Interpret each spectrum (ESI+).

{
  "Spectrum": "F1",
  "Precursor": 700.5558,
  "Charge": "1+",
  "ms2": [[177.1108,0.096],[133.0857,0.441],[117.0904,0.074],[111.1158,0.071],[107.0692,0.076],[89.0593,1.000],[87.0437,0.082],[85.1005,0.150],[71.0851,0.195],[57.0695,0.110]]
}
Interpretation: Tentatively CCCCCCCCCCCCCCCCOCCOCCOCCOCCOCCOCCOCCOCCOCCOCCO or a related isomer (C36H74O11, [M+NH4]+). Class: Organooxygen compounds. RT 21.6 min.
Annotated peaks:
  177.1108 C8H17O4+
  133.0857 C6H13O3+
  117.0904 C6H13O2+
  111.1158 C8H15+
  107.0692 C4H11O3+
  89.0593 C4H9O2+
  87.0437 C4H7O2+
  85.1005 C6H13+
  71.0851 C5H11+
  57.0695 C4H9+
Ranked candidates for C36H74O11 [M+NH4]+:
  CCCCCCCCCCCCCCCCOCCOCCOCCOCCOCCOCCOCCOCCOCCOCCO, p=40%
  none of these, p=60%

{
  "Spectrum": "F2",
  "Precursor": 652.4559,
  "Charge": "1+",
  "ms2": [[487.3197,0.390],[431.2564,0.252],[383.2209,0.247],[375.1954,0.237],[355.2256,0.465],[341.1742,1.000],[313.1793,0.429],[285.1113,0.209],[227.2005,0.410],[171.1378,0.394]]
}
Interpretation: Fragments with one fitting formula: 171.1378 C10H19O2+. RT 21.9 min.

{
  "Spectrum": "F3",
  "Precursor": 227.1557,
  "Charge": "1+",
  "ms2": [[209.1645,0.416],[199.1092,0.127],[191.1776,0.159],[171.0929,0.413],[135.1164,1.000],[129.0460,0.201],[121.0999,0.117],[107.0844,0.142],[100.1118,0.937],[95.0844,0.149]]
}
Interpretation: Losses from the precursor: C4H8 to 171.0929. Fragments with one fitting formula: 135.1164 C10H15+, 100.1118 C6H14N+. RT 21.4 min.

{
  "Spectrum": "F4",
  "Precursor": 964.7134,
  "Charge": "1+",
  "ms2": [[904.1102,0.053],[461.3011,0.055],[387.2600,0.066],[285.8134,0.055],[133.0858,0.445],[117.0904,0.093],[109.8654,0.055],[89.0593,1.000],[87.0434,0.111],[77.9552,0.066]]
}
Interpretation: Tentatively CCCCCCCCCCCCCCCCOCCOCCOCCOCCOCCOCCOCCOCCOCCOCCOCCOCCOCCOCCOCCOCCO or a related isomer (C48H98O17, [M+NH4]+). RT 21.4 min.
Annotated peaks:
  133.0858 C6H13O3+
  117.0904 C6H13O2+
  89.0593 C4H9O2+
  87.0434 C4H7O2+
Ranked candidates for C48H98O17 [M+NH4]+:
  CCCCCCCCCCCCCCCCOCCOCCOCCOCCOCCOCCOCCOCCOCCOCCOCCOCCOCCOCCOCCOCCO, p=59%
  none of these, p=41%

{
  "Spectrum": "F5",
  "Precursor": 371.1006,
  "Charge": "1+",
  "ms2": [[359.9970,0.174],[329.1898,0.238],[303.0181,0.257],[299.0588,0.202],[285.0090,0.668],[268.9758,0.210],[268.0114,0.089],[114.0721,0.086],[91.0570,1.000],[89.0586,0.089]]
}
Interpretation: Reads as siloxane background ion. RT 21.8 min.

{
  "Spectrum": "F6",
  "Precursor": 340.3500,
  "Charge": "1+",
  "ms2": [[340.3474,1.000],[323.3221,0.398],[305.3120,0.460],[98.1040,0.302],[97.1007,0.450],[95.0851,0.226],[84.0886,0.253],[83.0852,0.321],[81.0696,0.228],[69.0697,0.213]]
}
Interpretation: Losses from the precursor: H2O + NH3 to 305.3120. Fragments with one fitting formula: 97.1007 C7H13+, 95.0851 C7H11+, 83.0852 C6H11+, 81.0696 C6H9+, 69.0697 C5H9+. RT 22.2 min.

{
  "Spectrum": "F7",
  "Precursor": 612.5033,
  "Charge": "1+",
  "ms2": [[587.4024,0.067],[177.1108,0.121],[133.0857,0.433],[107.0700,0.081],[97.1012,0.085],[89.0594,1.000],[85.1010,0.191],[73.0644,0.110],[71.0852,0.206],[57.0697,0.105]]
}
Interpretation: Tentatively CCCCCCCCCCCCCCCCOCCOCCOCCOCCOCCOCCOCCOCCO or a related isomer (C32H66O9, [M+NH4]+). Class: Organooxygen compounds. RT 21.7 min.
Annotated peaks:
  107.0700 C4H11O3+
  97.1012 C7H13+
  85.1010 C6H13+
  73.0644 C4H9O+
  71.0852 C5H11+
  57.0697 C4H9+
Ranked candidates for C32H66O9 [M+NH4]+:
  CCCCCCCCCCCCCCCCOCCOCCOCCOCCOCCOCCOCCOCCO, p=66%
  none of these, p=34%

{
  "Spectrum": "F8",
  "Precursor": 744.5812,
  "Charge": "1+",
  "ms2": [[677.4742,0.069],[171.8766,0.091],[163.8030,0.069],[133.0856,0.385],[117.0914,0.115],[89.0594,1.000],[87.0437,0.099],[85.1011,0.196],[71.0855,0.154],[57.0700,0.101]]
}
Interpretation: Tentatively CCCCCCCCCCCCCCCCOCCOCCOCCOCCOCCOCCOCCOCCOCCOCCOCCO or a related isomer (C38H78O12, [M+NH4]+). RT 21.6 min.
Annotated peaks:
  133.0856 C6H13O3+
  117.0914 C6H13O2+
  89.0594 C4H9O2+
  87.0437 C4H7O2+
  85.1011 C6H13+
  71.0855 C5H11+
  57.0700 C4H9+
Ranked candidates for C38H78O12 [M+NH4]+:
  CCCCCCCCCCCCCCCCOCCOCCOCCOCCOCCOCCOCCOCCOCCOCCOCCO, p=61%
  none of these, p=39%

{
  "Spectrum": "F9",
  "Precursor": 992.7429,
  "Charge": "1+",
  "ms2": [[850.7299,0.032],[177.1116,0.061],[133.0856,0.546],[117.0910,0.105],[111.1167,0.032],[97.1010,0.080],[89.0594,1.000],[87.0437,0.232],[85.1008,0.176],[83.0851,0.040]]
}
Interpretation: Tentatively CCCCCCCCCCCCCCCCCCOCCOCCOCCOCCOCCOCCOCCOCCOCCOCCOCCOCCOCCOCCOCCOCCO or a related isomer (C50H102O17, [M+NH4]+). RT 22.2 min.
Annotated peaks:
  177.1116 C8H17O4+
  133.0856 C6H13O3+
  117.0910 C6H13O2+
  97.1010 C7H13+
  89.0594 C4H9O2+
  87.0437 C4H7O2+
  85.1008 C6H13+
  83.0851 C6H11+
Ranked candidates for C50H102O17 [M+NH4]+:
  CCCCCCCCCCCCCCCCCCOCCOCCOCCOCCOCCOCCOCCOCCOCCOCCOCCOCCOCCOCCOCCOCCO, p=51%
  CC(C)CCCCCCCCCCCCCCCOCCOCCOCCOCCOCCOCCOCCOCCOCCOCCOCCOCCOCCOCCOCCOCCO, p=4%
  none of these, p=45%

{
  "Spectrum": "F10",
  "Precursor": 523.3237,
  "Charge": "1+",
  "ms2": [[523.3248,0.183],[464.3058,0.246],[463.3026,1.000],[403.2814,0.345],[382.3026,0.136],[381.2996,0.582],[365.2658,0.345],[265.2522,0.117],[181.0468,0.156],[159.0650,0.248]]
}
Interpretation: C27H48NaO8+; most likely C27H48O8 as [M+Na]+. No structure assigned. RT 21.4 min.
Annotated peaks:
  523.3248 C27H48NaO8+ precursor
  463.3026 C25H44NaO6+
  403.2814 C23H40NaO4+
  381.2996 C23H41O4+
  365.2658 C20H38NaO4+
  265.2522 C18H33O+
  181.0468 C7H10NaO4+
  159.0650 C7H11O4+
Ranked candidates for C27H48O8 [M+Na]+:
  2,3-diacetyloxypropyl 12-acetyloxyoctadecanoate, CCCCCCC(CCCCCCCCCCC(=O)OCC(COC(C)=O)OC(C)=O)OC(C)=O, p=30%
  1,3-diacetyloxypropan-2-yl 12-acetyloxyoctadecanoate, CCCCCCC(CCCCCCCCCCC(=O)OC(COC(C)=O)COC(C)=O)OC(C)=O, p=13%
  CCCCCCCC(CCCCCCCCCC(=O)OCC(COC(C)=O)OC(C)=O)OC(C)=O, p=10%
  2,3-diacetyloxypropyl 10-acetyloxyoctadecanoate, CCCCCCCCC(CCCCCCCCC(=O)OCC(COC(C)=O)OC(C)=O)OC(C)=O, p=5%
  2,3-diacetyloxypropyl 3-acetyloxyoctadecanoate, CCCCCCCCCCCCCCCC(CC(=O)OCC(COC(C)=O)OC(C)=O)OC(C)=O, p=4%
  none of these, p=38%

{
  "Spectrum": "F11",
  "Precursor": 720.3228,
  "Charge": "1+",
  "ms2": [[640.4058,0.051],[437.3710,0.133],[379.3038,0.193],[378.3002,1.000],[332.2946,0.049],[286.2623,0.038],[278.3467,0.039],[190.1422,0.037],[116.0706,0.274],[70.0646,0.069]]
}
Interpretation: Fragments with one fitting formula: 116.0706 C5H10NO2+, 70.0646 C4H8N+. RT 21.3 min.

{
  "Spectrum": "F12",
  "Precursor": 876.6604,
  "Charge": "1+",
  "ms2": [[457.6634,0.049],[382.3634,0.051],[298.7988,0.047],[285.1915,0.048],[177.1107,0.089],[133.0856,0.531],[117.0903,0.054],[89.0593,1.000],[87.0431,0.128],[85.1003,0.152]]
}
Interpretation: Tentatively CCCCCCCCCCCCCCCCOCCOCCOCCOCCOCCOCCOCCOCCOCCOCCOCCOCCOCCOCCO or a related isomer (C44H90O15, [M+NH4]+). Class: Organooxygen compounds. RT 21.5 min.
Annotated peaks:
  133.0856 C6H13O3+
  117.0903 C6H13O2+
  89.0593 C4H9O2+
  87.0431 C4H7O2+
  85.1003 C6H13+
Ranked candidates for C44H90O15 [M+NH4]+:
  CCCCCCCCCCCCCCCCOCCOCCOCCOCCOCCOCCOCCOCCOCCOCCOCCOCCOCCOCCO, p=43%
  none of these, p=57%

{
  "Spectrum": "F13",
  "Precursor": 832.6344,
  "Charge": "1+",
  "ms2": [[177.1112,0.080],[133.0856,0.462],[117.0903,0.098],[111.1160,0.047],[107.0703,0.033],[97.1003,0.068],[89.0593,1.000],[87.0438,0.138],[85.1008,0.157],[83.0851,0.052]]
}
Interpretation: Tentatively CCCCCCCCCCCCCCCCOCCOCCOCCOCCOCCOCCOCCOCCOCCOCCOCCOCCOCCO or a related isomer (C42H86O14, [M+NH4]+). Class: Organooxygen compounds. RT 21.5 min.
Annotated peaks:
  177.1112 C8H17O4+
  133.0856 C6H13O3+
  117.0903 C6H13O2+
  111.1160 C8H15+
  97.1003 C7H13+
  89.0593 C4H9O2+
  87.0438 C4H7O2+
  85.1008 C6H13+
  83.0851 C6H11+

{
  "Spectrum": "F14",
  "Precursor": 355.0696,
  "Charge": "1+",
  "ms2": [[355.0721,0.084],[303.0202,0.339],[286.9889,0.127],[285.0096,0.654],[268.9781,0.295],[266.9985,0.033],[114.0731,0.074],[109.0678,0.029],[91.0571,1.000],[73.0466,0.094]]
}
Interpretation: Reads as siloxane background ion. RT 21.7 min.

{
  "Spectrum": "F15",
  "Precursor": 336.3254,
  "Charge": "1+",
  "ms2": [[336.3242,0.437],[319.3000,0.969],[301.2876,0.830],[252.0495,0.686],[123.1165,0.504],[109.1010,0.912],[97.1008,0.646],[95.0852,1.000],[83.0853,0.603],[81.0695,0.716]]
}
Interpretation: A weak lead: FA 22:2 amide, C22H41NO, [M+H]+. RT 21.9 min.
Annotated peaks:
  336.3242 C22H42NO+ precursor
  301.2876 C22H37+
  123.1165 C9H15+
  109.1010 C8H13+
  97.1008 C7H13+
  95.0852 C7H11+
  83.0853 C6H11+
  81.0695 C6H9+

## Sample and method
Source given for the study: environmental samples
MS platform: Q Exactive
Study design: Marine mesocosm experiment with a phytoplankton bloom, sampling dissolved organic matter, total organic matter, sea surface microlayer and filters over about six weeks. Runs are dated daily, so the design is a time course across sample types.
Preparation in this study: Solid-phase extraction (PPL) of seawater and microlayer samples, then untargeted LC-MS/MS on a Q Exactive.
Material: dissolved organic matter
Extract: solid-phase extraction (PPL)
Setting: seaspray mesocosm
Title: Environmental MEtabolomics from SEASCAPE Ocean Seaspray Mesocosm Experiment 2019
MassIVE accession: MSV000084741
